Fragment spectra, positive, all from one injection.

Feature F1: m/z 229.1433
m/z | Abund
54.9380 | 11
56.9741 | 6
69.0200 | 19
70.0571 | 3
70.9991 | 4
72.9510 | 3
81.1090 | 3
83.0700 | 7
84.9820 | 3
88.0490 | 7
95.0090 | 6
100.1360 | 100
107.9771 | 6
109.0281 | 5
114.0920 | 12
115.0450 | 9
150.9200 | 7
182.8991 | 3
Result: Ion formula probably C12H21O4+. Another ion of the same compound would help confirm this. Much of the strong signal is not assigned to this ion. Retention time: 3226 s.

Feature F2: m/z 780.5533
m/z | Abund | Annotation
85.9860 | 11 | 
146.9510 | 18 | 
184.0750 | 100 | C12H10NO+
455.3430 | 3 | 
521.6370 | 2 | 
575.2090 | 3 | 
575.5361 | 14 | C38H71O3+
597.4860 | 47 | C39H65O4+ (loss of C5H14NO4P)
597.9980 | 3 | 
679.5320 | 13 | 
721.5930 | 17 | 
Result: Likely the lipid PC 36:5 (C44H78NO8P, [M+H]+). Estimated probability 0.74. Retention time: 3226 s.

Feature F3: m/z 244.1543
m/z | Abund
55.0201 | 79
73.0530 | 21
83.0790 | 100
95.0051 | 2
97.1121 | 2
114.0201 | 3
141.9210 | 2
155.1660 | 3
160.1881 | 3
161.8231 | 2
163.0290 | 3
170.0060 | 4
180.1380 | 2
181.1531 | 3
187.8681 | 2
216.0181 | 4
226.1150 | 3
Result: Ion formula probably C12H22NO4+. Much of the strong signal is not assigned to this ion. Retention time: 3227 s.

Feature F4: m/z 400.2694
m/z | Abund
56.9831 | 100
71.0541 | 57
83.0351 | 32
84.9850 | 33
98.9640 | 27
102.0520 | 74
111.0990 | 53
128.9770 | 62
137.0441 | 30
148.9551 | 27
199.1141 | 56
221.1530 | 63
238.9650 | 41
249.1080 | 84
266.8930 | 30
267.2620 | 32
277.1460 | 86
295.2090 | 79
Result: Ion formula probably C21H38NO6+. This scan alone may not settle the call. Much of the strong signal is not assigned to this ion. Retention time: 3227 s.

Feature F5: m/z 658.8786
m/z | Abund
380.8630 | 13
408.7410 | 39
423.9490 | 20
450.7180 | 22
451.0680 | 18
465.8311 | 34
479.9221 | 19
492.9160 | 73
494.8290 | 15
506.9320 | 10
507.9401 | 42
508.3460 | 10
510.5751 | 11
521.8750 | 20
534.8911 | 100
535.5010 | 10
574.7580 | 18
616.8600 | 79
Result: Likely inorganic or metal-containing ion. Estimated probability 0.65. Retention time: 3227 s.

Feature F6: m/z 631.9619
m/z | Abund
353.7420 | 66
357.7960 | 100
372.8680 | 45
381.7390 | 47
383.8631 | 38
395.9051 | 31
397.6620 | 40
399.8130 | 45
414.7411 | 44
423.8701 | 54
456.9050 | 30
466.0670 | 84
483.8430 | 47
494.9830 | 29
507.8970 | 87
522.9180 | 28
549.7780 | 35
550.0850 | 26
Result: Likely inorganic or metal-containing ion. Estimated probability 0.65. Retention time: 3227 s.

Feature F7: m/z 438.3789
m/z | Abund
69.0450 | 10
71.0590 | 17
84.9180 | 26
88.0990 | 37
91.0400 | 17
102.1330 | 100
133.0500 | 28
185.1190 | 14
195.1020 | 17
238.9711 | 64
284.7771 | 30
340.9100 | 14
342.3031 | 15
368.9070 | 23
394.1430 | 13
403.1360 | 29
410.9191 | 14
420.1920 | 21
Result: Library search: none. No confident formula. Retention time: 3227 s.

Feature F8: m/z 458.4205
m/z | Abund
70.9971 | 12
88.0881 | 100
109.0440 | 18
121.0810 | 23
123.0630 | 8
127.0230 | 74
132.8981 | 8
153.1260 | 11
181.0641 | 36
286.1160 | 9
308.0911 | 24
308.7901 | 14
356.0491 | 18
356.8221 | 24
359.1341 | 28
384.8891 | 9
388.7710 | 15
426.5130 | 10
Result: Ion formula probably C27H56NO4+. Much of the strong signal is not assigned to this ion. Retention time: 3227 s.

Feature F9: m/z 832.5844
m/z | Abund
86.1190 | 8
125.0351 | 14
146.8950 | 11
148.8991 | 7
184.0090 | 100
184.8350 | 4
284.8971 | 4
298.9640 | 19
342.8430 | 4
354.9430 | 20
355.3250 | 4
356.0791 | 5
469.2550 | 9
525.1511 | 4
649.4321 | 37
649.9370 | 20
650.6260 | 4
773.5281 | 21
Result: Ion formula C46H84NNaO8P+; adduct and structure open. Another ion of the same compound would help confirm this. Retention time: 3228 s.

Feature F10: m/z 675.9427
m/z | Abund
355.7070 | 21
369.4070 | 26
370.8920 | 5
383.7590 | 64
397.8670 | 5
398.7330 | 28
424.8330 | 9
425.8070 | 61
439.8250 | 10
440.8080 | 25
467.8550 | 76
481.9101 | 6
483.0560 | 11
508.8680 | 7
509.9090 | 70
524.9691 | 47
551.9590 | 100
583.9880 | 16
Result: Likely inorganic or metal-containing ion. Estimated probability 0.65. Retention time: 3228 s.

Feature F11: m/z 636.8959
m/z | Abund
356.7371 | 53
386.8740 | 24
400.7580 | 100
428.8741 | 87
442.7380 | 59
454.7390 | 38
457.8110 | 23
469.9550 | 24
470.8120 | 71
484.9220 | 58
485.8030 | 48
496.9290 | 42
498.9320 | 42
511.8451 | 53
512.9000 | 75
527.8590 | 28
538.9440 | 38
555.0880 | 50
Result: Likely inorganic or metal-containing ion. Estimated probability 0.65. Retention time: 3229 s.

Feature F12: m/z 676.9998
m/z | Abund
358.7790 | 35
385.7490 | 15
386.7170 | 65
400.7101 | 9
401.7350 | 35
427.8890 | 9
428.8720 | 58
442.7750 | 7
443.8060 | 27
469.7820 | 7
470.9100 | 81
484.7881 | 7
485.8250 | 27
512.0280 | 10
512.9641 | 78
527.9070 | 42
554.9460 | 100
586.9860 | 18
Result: Likely inorganic or metal-containing ion. Estimated probability 0.65. Retention time: 3229 s.

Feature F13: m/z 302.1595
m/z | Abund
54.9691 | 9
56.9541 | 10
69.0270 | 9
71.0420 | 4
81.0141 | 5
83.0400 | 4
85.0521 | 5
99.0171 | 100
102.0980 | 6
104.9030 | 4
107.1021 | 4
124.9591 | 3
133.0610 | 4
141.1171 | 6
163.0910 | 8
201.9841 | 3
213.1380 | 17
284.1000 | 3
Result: Ion formula C14H24NO6+; adduct and structure open. This scan alone may not settle the call. Much of the strong signal is not assigned to this ion. Retention time: 3229 s.

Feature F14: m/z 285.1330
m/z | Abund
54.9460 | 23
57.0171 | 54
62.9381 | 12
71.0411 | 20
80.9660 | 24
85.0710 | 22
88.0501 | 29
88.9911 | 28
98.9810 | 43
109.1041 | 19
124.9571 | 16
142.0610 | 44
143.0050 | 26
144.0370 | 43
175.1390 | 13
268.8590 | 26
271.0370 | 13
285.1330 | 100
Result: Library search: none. No confident formula. Retention time: 3229 s.

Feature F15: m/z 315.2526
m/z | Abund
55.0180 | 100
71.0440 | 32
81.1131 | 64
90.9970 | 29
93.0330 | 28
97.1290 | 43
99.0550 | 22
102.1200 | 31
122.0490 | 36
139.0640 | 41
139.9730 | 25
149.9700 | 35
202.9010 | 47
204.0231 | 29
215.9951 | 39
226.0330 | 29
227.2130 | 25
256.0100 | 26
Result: Ion formula probably C18H35O4+. Much of the strong signal is not assigned to this ion. Retention time: 3230 s.

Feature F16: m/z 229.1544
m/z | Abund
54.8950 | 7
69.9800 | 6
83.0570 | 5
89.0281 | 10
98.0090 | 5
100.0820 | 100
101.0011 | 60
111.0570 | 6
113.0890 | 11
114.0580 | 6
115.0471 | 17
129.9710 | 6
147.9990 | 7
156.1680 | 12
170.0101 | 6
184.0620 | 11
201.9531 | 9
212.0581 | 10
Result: Ion formula probably C11H21N2O3+. This scan alone may not settle the call. Much of the strong signal is not assigned to this ion. Retention time: 3230 s.

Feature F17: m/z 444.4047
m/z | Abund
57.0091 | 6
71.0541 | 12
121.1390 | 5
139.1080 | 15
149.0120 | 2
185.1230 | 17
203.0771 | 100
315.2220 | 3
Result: Ion formula C26H54NO4+; adduct and structure open. This scan alone may not settle the call. Much of the strong signal is not assigned to this ion. Retention time: 3230 s.

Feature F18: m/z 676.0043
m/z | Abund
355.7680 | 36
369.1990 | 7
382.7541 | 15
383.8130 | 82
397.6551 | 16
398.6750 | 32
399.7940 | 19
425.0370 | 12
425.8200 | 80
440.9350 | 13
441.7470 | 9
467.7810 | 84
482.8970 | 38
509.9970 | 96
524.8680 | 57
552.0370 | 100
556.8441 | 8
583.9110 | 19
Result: Likely inorganic or metal-containing ion. Estimated probability 0.65. Retention time: 3230 s.

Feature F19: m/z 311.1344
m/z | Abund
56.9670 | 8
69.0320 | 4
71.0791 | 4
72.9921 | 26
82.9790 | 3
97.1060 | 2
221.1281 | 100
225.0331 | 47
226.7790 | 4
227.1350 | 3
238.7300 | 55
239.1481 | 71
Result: Likely siloxane background ion. This scan alone may not settle the call. Estimated probability 0.93. Retention time: 3230 s.

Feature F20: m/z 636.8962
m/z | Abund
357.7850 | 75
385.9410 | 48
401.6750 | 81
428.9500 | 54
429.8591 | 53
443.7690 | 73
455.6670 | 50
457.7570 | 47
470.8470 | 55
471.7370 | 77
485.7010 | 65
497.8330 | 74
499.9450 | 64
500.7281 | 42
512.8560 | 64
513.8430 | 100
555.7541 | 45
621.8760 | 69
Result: Likely inorganic or metal-containing ion. Estimated probability 0.65. Retention time: 3230 s.

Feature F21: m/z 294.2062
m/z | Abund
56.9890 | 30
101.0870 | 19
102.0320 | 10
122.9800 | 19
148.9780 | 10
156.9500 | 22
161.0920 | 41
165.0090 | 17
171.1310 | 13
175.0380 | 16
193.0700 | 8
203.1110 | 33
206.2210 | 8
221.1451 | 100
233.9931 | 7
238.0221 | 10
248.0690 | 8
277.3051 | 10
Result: Ion formula probably C17H28NO3+. Much of the strong signal is not assigned to this ion. Retention time: 3230 s.

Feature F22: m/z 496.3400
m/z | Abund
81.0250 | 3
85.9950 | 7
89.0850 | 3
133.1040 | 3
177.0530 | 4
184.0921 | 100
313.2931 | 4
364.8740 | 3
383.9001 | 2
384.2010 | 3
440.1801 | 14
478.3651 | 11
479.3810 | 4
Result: Ion formula probably C24H51NO7P+. This scan alone may not settle the call. Much of the strong signal is not assigned to this ion. Retention time: 3230 s.

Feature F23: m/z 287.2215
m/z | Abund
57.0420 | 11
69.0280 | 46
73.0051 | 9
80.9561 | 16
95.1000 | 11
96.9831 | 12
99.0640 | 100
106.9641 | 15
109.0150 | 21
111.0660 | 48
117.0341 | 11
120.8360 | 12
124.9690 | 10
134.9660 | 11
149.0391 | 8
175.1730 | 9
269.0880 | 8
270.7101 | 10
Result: Ion formula probably C16H31O4+. This scan alone may not settle the call. Retention time: 3230 s.

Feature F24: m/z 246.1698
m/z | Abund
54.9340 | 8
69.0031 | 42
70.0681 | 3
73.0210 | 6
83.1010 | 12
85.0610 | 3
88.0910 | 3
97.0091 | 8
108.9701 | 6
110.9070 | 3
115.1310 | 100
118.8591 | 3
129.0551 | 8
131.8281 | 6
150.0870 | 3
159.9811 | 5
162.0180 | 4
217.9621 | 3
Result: Ion formula probably C12H24NO4+. Much of the strong signal is not assigned to this ion. Retention time: 3230 s.

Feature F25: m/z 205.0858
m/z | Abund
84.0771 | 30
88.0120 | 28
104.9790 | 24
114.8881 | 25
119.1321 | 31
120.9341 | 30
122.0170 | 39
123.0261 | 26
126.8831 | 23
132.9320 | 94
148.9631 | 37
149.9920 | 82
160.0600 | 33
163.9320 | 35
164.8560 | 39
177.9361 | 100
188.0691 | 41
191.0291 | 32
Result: Ion formula probably C12H13O3+. Much of the strong signal is not assigned to this ion. Retention time: 3230 s.

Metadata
Organism or sample type: Homo sapiens
Acquired on: Orbitrap Eclipse
Preparation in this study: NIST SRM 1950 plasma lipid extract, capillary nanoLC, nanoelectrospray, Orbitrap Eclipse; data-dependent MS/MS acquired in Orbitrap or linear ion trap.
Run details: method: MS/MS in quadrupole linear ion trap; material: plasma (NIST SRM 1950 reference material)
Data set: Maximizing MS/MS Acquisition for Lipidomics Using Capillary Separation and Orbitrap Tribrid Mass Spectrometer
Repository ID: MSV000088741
